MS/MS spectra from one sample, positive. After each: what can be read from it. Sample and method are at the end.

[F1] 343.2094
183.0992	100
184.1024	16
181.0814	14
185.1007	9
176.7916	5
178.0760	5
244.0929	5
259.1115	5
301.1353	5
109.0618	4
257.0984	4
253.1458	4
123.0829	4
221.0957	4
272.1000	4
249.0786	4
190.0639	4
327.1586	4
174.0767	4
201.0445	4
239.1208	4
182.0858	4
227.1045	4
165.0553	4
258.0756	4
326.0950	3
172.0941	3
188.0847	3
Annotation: Ion formula probably C16H32NaO6+. (p = 0.57). Observed at 1.7 min.
Fragment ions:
- m/z 257.0984 C10H18NaO6+ (loss of C6H14)
- m/z 183.0992 C8H16NaO3+
- m/z 109.0618 C5H10NaO+

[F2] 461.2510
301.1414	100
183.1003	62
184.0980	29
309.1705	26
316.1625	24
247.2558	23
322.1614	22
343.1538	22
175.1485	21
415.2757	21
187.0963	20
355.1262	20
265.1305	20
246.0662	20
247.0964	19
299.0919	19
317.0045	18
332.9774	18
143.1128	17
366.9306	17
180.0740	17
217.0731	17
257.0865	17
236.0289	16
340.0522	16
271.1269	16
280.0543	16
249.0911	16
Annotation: Ion formula probably C24H38NaO7+. Observed at 1.7 min.

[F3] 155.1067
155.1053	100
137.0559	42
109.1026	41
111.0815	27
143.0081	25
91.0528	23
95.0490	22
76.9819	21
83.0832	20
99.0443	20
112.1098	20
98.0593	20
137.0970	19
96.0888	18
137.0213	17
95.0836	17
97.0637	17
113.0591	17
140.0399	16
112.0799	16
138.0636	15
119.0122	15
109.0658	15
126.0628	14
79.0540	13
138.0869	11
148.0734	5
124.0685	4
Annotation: Ion formula C9H15O2+; adduct and structure open. Observed at 1.6 min.

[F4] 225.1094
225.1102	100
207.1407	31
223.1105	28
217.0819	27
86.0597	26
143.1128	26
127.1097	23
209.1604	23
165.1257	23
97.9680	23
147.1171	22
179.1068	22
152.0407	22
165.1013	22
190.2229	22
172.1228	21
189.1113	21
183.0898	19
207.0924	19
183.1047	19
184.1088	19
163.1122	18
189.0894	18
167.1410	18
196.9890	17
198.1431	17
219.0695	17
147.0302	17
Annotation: Ion formula probably C10H18NaO4+. A better scan would help confirm this. Some main peaks are unassigned, so the spectrum may be mixed. Observed at 1.7 min.

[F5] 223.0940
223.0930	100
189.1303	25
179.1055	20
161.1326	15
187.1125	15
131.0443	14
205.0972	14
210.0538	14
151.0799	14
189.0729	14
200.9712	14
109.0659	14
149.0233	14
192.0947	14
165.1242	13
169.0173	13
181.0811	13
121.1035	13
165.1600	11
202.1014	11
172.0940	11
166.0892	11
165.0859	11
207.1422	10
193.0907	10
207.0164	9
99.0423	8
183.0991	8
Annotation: Ion formula probably C10H16NaO4+. A better scan would help confirm this. Some main peaks are unassigned, so the spectrum may be mixed. Observed at 1.7 min.

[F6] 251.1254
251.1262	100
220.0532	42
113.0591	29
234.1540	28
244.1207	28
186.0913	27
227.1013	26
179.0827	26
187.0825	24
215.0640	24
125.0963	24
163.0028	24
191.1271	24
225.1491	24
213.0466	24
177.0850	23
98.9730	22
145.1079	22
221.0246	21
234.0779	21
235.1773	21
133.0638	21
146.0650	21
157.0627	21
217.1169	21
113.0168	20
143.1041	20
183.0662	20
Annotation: Ion formula probably C12H20NaO4+. A better scan would help confirm this. Some main peaks are unassigned, so the spectrum may be mixed. Observed at 1.6 min.

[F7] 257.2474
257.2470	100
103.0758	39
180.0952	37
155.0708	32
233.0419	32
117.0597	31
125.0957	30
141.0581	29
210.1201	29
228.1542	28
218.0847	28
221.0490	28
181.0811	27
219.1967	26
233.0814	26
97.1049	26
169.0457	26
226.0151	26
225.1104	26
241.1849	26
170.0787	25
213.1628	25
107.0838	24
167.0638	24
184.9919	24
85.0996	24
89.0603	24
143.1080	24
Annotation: Ion formula probably C16H33O2+. Some main peaks are unassigned, so the spectrum may be mixed. Observed at 1.7 min.

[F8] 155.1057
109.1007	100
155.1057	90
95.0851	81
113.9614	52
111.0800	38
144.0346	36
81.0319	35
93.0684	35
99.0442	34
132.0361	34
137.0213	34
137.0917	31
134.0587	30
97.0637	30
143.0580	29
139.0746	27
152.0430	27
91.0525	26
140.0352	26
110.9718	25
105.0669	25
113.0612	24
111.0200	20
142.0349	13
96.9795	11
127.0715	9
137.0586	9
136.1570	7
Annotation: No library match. No formula scored well. Mass differences fit CH2O2 to 109.1007, C2H4O2 to 95.0851. Small ions: 109.1007 C8H13+, 95.0851 C7H11+. Observed at 1.6 min.

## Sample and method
Listed for the study as a whole: Homo sapiens, environmental samples
Mass spectrometer: maXis
Preparation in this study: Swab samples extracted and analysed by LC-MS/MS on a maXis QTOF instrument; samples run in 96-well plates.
Run details: material: house floor surface
Dataset: Amazon skin and environmental samples
Repository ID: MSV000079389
